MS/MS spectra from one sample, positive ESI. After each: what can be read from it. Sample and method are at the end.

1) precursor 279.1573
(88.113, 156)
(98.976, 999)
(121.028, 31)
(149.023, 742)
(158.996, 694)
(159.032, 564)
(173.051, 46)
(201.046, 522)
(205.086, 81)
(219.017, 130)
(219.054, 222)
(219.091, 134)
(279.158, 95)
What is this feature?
Reads as calcium adduct ion (CaC10H27N2O4+). RT = 9 s

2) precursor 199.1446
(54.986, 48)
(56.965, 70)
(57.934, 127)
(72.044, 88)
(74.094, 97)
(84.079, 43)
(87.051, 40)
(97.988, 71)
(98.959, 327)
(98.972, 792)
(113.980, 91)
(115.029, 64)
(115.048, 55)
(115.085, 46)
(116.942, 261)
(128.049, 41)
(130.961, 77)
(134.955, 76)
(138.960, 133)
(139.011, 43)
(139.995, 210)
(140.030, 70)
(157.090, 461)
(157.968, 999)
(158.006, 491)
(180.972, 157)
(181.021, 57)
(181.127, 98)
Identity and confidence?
Tentative composition C10H19N2O2+. This spectrum alone may not be enough to confirm it. Some main peaks are unassigned, so the spectrum may be mixed. RT = 5 s

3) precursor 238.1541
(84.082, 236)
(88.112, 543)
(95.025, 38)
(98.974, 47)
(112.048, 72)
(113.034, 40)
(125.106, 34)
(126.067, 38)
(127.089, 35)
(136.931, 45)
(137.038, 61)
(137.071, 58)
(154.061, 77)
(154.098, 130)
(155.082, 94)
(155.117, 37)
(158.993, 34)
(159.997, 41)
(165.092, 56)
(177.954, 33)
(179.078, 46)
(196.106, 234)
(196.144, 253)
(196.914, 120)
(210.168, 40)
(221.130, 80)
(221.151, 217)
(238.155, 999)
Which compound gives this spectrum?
Tentative composition C12H20N3O2+. This ion alone may not settle the call. RT = 6 s

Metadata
Sample origin: Homo sapiens
Method: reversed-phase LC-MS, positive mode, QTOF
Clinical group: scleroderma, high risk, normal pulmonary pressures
Material: plasma
Treatment: rest
Project: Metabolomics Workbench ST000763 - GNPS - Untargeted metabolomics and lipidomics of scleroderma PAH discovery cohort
